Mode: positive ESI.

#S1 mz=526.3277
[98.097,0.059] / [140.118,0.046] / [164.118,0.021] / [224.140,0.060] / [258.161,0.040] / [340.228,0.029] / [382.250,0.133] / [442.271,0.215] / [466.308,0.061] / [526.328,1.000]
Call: Ion C30H44N3O5+, likely [M+H]+ of C30H43N3O5; structure open. Observed at 567 s.
Annotated peaks: 526.328: precursor; 466.308: C28H40N3O3+ (C2H4O2 lost); 442.271: C25H36N3O4+ (C5H8O lost); 382.250: C23H32N3O2+ (C7H12O3 lost); 340.228: C22H30NO2+ (C8H14N2O3 lost); 258.161: C15H20N3O+; 224.140: C11H18N3O2+; 164.118: C9H14N3+; 140.118: C7H14N3+; 98.097: C6H12N+

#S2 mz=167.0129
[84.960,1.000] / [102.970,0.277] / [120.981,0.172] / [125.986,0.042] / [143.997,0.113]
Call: Likely inorganic or metal-containing ion. Observed at 581 s.

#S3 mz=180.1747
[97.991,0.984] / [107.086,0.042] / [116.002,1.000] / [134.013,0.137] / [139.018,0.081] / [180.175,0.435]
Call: Composition C12H22N+; not identified further. This scan alone may not settle the call. Much of the strong signal is not assigned to this ion. Observed at 549 s.

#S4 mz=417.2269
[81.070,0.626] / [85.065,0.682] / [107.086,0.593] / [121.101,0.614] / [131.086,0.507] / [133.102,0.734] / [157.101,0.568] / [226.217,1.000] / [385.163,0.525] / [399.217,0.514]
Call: Ion C24H33O6+, likely [M+H]+ of C24H32O6; structure open. Observed at 539 s.
Structure candidates for C24H32O6 [M+H]+, most likely first: 0.27 Bufarenogin, CC12CCC(O)CC1CCC1C2C(=O)C(O)C2(C)C(c3ccc(=O)oc3)CCC12O; 0.18 Asperterpene F, C=C1CC2C3(C)CCC(=O)C(C)(C)C3C(=O)C(O)C2(C)C2C(=O)OC(C)C(=O)C12C; 0.04 Hellebrigenin, CC12CCC3C(CCC4(O)CC(O)CCC34C=O)C1(O)CCC2c1ccc(=O)oc1; 0.03 Atranone C, CC1=CCC2=C(C(C)C)CC(=O)OC2(C)CCC(C)=C2OC(=O)C3C2C1OC3(C)O; 0.48 none of these
Annotated peaks: 399.217: C24H31O5+ (H2O lost); 157.101: C12H13+; 133.102: C10H13+; 131.086: C10H11+; 121.101: C9H13+; 107.086: C8H11+; 85.065: C5H9O+; 81.070: C6H9+

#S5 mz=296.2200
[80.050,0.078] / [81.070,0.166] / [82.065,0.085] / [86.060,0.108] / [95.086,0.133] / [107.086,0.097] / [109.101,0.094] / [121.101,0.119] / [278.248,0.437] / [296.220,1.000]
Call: Composition C15H31NNaO3+; not identified further. This ion alone may not settle the call. Observed at 569 s.
Annotated peaks: 296.220: precursor; 121.101: C9H13+ (C6H18NNaO3 lost); 109.101: C8H13+ (C7H18NNaO3 lost); 107.086: C8H11+ (C7H20NNaO3 lost); 95.086: C7H11+; 86.060: C4H8NO+; 82.065: C5H8N+; 81.070: C6H9+; 80.050: C5H6N+

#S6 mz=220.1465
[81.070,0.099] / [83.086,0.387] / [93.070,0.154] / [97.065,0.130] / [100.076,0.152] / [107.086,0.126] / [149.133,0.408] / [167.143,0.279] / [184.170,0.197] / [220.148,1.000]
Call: Ion formula probably C11H23ClNO+. Observed at 564 s.
Annotated peaks: 220.148: precursor; 184.170: C11H22NO+ (HCl lost); 107.086: C8H11+ (C3H12ClNO lost); 100.076: C5H10NO+ (C6H13Cl lost); 97.065: C6H9O+ (C5H14ClN lost); 93.070: C7H9+ (C4H14ClNO lost); 83.086: C6H11+ (C5H12ClNO lost); 81.070: C6H9+ (C5H14ClNO lost)

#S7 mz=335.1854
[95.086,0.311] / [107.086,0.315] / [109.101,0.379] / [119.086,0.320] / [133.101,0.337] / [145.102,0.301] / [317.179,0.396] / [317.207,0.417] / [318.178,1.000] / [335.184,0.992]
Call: Composition C19H27O5+; not identified further. Observed at 571 s.
Annotated peaks: 335.184: precursor; 145.102: C11H13+ (C8H14O5 lost); 133.101: C10H13+; 119.086: C9H11+; 109.101: C8H13+; 107.086: C8H11+; 95.086: C7H11+

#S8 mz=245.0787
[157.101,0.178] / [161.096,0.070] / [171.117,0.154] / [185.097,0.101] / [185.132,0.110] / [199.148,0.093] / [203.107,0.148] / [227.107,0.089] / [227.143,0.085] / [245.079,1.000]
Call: Ion formula probably C12H14NaO4+. Observed at 540 s.

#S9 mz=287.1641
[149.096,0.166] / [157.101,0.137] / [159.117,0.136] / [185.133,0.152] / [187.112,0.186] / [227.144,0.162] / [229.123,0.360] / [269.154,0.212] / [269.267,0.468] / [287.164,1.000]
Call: Composition C18H23O3+; not identified further. Observed at 571 s.
Annotated peaks: 287.164: precursor; 269.154: C18H21O2+ (H2O lost); 229.123: C15H17O2+ (C3H6O lost); 227.144: C16H19O+ (C2H4O2 lost); 187.112: C13H15O+ (C5H8O2 lost); 185.133: C14H17+ (C4H6O3 lost); 159.117: C12H15+ (C6H8O3 lost); 157.101: C12H13+ (C6H10O3 lost); 149.096: C10H13O+ (C8H10O2 lost)

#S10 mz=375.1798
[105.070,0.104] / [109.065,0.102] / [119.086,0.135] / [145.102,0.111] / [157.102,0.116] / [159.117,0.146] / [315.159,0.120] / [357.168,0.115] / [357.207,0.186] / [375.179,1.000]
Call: Composition C21H27O6+; not identified further. This scan alone may not settle the call. Observed at 529 s.
Annotated peaks: 375.179: precursor; 315.159: C19H23O4+ (C2H4O2 lost); 159.117: C12H15+; 157.102: C12H13+; 145.102: C11H13+; 119.086: C9H11+; 109.065: C7H9O+; 105.070: C8H9+

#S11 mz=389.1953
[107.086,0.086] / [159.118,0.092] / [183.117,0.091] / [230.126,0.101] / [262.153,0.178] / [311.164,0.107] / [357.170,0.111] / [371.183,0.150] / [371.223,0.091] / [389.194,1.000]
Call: Composition C22H29O6+; not identified further. This scan alone may not settle the call. Observed at 527 s.
Structure candidates for C22H28O6 [M+H]+, most likely first: 0.40 Quassin, COC1=CC(C)C2CC3OC(=O)CC4C(C)=C(OC)C(=O)C(C2(C)C1=O)C34C; 0.10 COC1=CC(C)C2CC3OC(=O)C=C4C(C)C5OCOC5C(C43C)C2(C)C1=O; 0.50 none of these
Annotated peaks: 389.194: precursor; 357.170: C21H25O5+ (CH4O lost); 311.164: C20H23O3+ (C2H6O3 lost); 183.117: C14H15+; 159.118: C12H15+; 107.086: C8H11+

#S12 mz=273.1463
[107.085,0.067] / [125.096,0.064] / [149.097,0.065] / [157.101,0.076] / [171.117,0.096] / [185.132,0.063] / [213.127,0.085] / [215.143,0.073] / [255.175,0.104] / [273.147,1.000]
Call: Ion C15H22NaO3+, likely [M+Na]+ of C15H22O3; structure open. Observed at 577 s.
Annotated peaks: 273.147: precursor; 215.143: C15H19O+ (H3NaO2 lost); 213.127: C15H17O+ (H5NaO2 lost); 185.132: C14H17+ (CH5NaO3 lost); 171.117: C13H15+ (C2H7NaO3 lost); 157.101: C12H13+ (C3H9NaO3 lost); 149.097: C10H13O+ (C5H9NaO2 lost); 125.096: C8H13O+ (C7H9NaO2 lost); 107.085: C8H11+ (C7H11NaO3 lost)

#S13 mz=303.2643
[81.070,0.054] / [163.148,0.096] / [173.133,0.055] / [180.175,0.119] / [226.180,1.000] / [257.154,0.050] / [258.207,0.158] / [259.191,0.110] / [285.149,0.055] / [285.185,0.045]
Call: Ion formula probably C16H35N2O3+. Observed at 548 s.
Annotated peaks: 258.207: C14H28NO3+ (C2H7N lost); 226.180: C13H24NO2+ (C3H11NO lost); 163.148: C12H19+ (C4H16N2O3 lost); 81.070: C6H9+

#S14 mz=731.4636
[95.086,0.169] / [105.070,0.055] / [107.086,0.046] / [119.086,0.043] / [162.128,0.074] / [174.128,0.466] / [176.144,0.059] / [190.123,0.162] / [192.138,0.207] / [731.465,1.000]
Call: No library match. Candidate ion formulas, none certain: C44H63N2O7+ (97% of fragment height). If right, neutral C44H62N2O7, [M+H]+. Under C44H63N2O7+: fragment formulas: 192.138 C12H18NO+, 190.123 C12H16NO+, 176.144 C12H18N+, 174.128 C12H16N+, 162.128 C11H16N+, 119.086 C9H11+, 107.086 C8H11+, 105.070 C8H9+, 95.086 C7H11+. Observed at 560 s.

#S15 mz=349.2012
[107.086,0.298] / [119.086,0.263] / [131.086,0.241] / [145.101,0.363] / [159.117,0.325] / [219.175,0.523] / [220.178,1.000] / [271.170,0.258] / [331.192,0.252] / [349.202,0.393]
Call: Ion C20H29O5+, likely [M+H]+ of C20H28O5; structure open. Observed at 581 s.
Annotated peaks: 349.202: precursor; 331.192: C20H27O4+ (H2O lost); 271.170: C18H23O2+ (C2H6O3 lost); 219.175: C15H23O+ (C5H6O4 lost); 159.117: C12H15+ (C8H14O5 lost); 145.101: C11H13+; 131.086: C10H11+; 119.086: C9H11+; 107.086: C8H11+

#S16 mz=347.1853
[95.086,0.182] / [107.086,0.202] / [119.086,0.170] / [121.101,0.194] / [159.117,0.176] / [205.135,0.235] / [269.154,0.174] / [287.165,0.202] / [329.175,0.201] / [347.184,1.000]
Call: Composition C20H27O5+; not identified further. Observed at 570 s.
Annotated peaks: 347.184: precursor; 329.175: C20H25O4+ (H2O lost); 287.165: C18H23O3+ (C2H4O2 lost); 269.154: C18H21O2+ (C2H6O3 lost); 159.117: C12H15+ (C8H12O5 lost); 121.101: C9H13+; 119.086: C9H11+; 107.086: C8H11+; 95.086: C7H11+

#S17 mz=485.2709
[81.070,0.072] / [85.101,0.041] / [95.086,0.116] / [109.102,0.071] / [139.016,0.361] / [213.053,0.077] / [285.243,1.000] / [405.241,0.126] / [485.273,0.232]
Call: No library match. No formula scored well. Low-mass fragments fit 109.102 C8H13+, 95.086 C7H11+, 81.070 C6H9+. Observed at 583 s.

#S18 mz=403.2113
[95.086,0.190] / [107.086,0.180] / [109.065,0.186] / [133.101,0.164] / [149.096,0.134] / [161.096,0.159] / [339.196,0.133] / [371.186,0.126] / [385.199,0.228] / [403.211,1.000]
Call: Ion formula probably C23H31O6+. Observed at 528 s.
Annotated peaks: 403.211: precursor; 371.186: C22H27O5+ (CH4O lost); 339.196: C22H27O3+ (CH2O2 + H2O lost); 161.096: C11H13O+; 149.096: C10H13O+; 133.101: C10H13+; 109.065: C7H9O+; 107.086: C8H11+; 95.086: C7H11+

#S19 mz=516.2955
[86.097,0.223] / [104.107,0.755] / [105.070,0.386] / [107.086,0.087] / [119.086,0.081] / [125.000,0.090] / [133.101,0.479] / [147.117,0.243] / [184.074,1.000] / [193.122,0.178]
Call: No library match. Candidate ion formulas, none certain: C29H42NO7+ (93% of fragment height). Under C29H42NO7+: main product ions: 193.122 C12H17O2+, 147.117 C11H15+, 133.101 C10H13+, 119.086 C9H11+, 107.086 C8H11+, 105.070 C8H9+, 104.107 C5H14NO+, 86.097 C5H12N+. Observed at 574 s.

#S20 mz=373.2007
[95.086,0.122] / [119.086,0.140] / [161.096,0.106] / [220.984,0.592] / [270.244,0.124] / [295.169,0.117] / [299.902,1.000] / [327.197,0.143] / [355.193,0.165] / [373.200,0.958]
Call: Composition C22H29O5+; not identified further. Observed at 536 s.

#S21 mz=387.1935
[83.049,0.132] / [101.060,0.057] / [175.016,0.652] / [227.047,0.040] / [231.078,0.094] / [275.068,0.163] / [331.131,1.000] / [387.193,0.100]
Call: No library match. Candidate ion formulas, none certain: C19H32O6P+ (100% of fragment height). Under C19H32O6P+: fragments: 331.131 C15H24O6P+, 275.068 C11H16O6P+, 231.078 C10H16O4P+, 227.047 C10H12O4P+, 175.016 C6H8O4P+, 101.060 C5H9O2+, 83.049 C5H7O+. Losses from the precursor: C4H8 to 331.131. Observed at 575 s.

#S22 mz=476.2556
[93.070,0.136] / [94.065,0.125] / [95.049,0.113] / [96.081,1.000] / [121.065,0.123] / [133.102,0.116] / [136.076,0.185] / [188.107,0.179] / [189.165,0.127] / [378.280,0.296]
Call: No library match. Candidate ion formulas, none certain: C26H39NO5P+ (96% of fragment height). Losses from the precursor: H3PO4 to 378.280. Low-mass fragments fit 136.076 C8H10NO+, 133.102 C10H13+, 121.065 C8H9O+, 96.081 C6H10N+, 95.049 C6H7O+, 94.065 C6H8N+, 93.070 C7H9+. Possible markers: 136.076 (tyrosine immonium). Observed at 572 s.

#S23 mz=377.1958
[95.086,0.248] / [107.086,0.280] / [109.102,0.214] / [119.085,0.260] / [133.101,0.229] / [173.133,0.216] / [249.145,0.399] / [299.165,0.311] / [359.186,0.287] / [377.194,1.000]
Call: Ion C21H29O6+, likely [M+H]+ of C21H28O6; structure open. Class: Prenol lipids. Observed at 528 s.
Structure candidates for C21H28O6 [M+H]+, most likely first: 0.22 picrasin B, COC1=C(C)C2CC(=O)OC3CC4C(C)CC(O)C(=O)C4(C)C(C1=O)C32C; 0.05 12alpha-Hydroxy-13,18-dehydroparain, C=C1C(O)C(O)C2C3(C)C(=O)C(OC)=CC(C)C3CC3OC(=O)CC1C32C; 0.73 none of these
Annotated peaks: 377.194: precursor; 359.186: C21H27O5+ (H2O lost); 299.165: C19H23O3+ (C2H6O3 lost); 173.133: C13H17+; 133.101: C10H13+; 119.085: C9H11+; 109.102: C8H13+; 107.086: C8H11+; 95.086: C7H11+

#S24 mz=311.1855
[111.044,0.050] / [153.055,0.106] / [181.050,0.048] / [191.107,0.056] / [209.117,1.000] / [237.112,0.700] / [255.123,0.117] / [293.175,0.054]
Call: Ion C17H27O5+, likely [M+H]+ of C17H26O5; structure open. Observed at 552 s.
Annotated peaks: 293.175: C17H25O4+ (H2O lost); 255.123: C13H19O5+ (C4H8 lost); 237.112: C13H17O4+ (C4H10O lost); 209.117: C12H17O3+ (C5H10O2 lost); 191.107: C12H15O2+ (C5H12O3 lost); 181.050: C9H9O4+ (C8H18O lost); 153.055: C8H9O3+ (C9H18O2 lost); 111.044: C6H7O2+

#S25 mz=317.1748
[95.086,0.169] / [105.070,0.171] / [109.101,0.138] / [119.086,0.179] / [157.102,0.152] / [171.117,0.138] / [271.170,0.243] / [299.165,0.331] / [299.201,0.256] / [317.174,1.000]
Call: Ion C19H25O4+, likely [M+H]+ of C19H24O4; structure open. Observed at 571 s.
Annotated peaks: 317.174: precursor; 299.165: C19H23O3+ (H2O lost); 271.170: C18H23O2+ (CH2O2 lost); 171.117: C13H15+ (C6H10O4 lost); 157.102: C12H13+ (C7H12O4 lost); 119.086: C9H11+ (C10H14O4 lost); 109.101: C8H13+; 105.070: C8H9+; 95.086: C7H11+

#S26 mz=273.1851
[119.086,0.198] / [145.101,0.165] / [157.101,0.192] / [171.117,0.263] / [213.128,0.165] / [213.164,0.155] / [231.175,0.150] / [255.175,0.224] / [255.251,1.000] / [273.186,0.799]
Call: Composition C18H25O2+; not identified further. Observed at 547 s.
Annotated peaks: 273.186: precursor; 255.175: C18H23O+ (H2O lost); 231.175: C16H23O+ (C2H2O lost); 213.164: C16H21+ (C2H4O2 lost); 213.128: C15H17O+ (C3H8O lost); 171.117: C13H15+ (C5H10O2 lost); 157.101: C12H13+ (C6H12O2 lost); 145.101: C11H13+ (C7H12O2 lost); 119.086: C9H11+ (C9H14O2 lost)

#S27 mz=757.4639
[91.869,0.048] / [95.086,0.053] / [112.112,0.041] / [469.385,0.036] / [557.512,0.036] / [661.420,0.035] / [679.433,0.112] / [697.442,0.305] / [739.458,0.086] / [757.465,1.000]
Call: Ion formula probably C42H65N2O10+. Observed at 567 s.
Structure candidates for C42H64N2O10 [M+H]+, most likely first: 0.05 CNCCNCC1(O)C2OC(=O)C=C2C2C(CC3(O)C2(C)CCC2C3(O)CC3CC(C(C)C4CCCC4)CCC4C(O)CCC2(C=O)C34OC(C)=O)C1O (in silico); 0.03 CNCCNCC1(O)C2OC(=O)C=C2C2C(CC3(OC(C)=O)C2(C)CCC2C3(O)CC3CC(C(C)C4CCCC4)CCC4C(O)CCC2(C=O)C34O)C1O (in silico); 0.03 CNCCNCC1(O)C2OC(=O)C=C2C2C(CC3(O)C2(C)CCC2C3(O)CC3CC(C(C)C4CCCC4)CCC4C(OC(C)=O)CCC2(C=O)C34O)C1O (in silico); 0.89 none of these
Annotated peaks: 757.465: precursor; 697.442: C40H61N2O8+ (C2H4O2 lost); 679.433: C40H59N2O7+ (C2H6O3 lost); 661.420: C40H57N2O6+ (C2H8O4 lost); 112.112: C7H14N+; 95.086: C7H11+

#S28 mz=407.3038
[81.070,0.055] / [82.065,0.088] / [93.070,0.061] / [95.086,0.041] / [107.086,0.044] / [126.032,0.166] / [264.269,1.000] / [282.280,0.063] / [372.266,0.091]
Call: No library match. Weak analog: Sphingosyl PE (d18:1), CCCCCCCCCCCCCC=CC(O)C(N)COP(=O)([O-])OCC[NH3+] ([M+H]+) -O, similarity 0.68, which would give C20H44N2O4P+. Candidate ion formulas, none certain: C21H44ClN2O3+ (97% of fragment height). Low-mass fragments fit 93.070 C7H9+, 82.065 C5H8N+, 81.070 C6H9+. Observed at 541 s.

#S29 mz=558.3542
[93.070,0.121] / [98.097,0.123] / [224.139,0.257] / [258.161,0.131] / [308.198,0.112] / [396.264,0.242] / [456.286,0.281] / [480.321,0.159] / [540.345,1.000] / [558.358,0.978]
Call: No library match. Candidate ion formulas, none certain: C31H48N3O6+ (92% of fragment height). If right, neutral C31H47N3O6, [M+H]+. Under C31H48N3O6+: peaks explained: 540.345 C31H46N3O5+, 480.321 C29H42N3O3+, 456.286 C26H38N3O4+, 396.264 C24H34N3O2+, 258.161 C15H20N3O+, 224.139 C11H18N3O2+, 98.097 C6H12N+, 93.070 C7H9+. Losses from the precursor: H2O to 540.345. Observed at 568 s.

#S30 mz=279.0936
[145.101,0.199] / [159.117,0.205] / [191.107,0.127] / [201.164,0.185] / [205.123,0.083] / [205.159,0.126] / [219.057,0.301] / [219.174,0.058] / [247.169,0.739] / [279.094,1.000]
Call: Composition C18H16OP+; not identified further. Observed at 550 s.

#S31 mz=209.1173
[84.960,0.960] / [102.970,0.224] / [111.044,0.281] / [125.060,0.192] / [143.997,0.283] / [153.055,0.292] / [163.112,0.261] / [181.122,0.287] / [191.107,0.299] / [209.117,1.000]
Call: Composition C12H17O3+; not identified further. Observed at 555 s.
Annotated peaks: 209.117: precursor; 191.107: C12H15O2+ (H2O lost); 181.122: C11H17O2+ (CO lost); 163.112: C11H15O+ (CH2O2 lost); 153.055: C8H9O3+ (C4H8 lost); 125.060: C7H9O2+ (C5H8O lost); 111.044: C6H7O2+ (C6H10O lost)

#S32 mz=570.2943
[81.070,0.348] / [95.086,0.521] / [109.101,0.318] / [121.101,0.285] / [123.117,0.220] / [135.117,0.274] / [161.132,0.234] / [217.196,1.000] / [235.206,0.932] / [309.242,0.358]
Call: Ion C25H48NO11S+, likely [M+NH4]+ of C25H44O11S; structure open. Observed at 573 s.
Annotated peaks: 309.242: C19H33O3+; 235.206: C16H27O+; 217.196: C16H25+; 161.132: C12H17+; 135.117: C10H15+; 123.117: C9H15+; 121.101: C9H13+; 109.101: C8H13+; 95.086: C7H11+; 81.070: C6H9+

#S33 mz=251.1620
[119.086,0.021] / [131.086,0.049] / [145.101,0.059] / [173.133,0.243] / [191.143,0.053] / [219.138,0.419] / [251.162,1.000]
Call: Composition C13H24NaO3+; not identified further. This ion alone may not settle the call. Observed at 574 s.

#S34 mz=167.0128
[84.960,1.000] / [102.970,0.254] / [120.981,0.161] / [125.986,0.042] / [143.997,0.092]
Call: Likely inorganic or metal-containing ion. Observed at 556 s.

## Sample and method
Source given for the study: environmental samples
Mass spectrometer: Q Exactive
Study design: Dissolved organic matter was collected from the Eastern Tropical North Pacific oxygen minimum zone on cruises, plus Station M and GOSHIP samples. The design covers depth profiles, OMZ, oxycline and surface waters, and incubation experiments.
This injection: material: dissolved organic matter from seawater (PPL extract); extract: solid phase extraction (PPL), methanol; method: C18 reverse phase, Q Exactive, positive ESI
Data set: Lab ETNP 2017 and 2018
Keywords: DOM, marine metabolomes
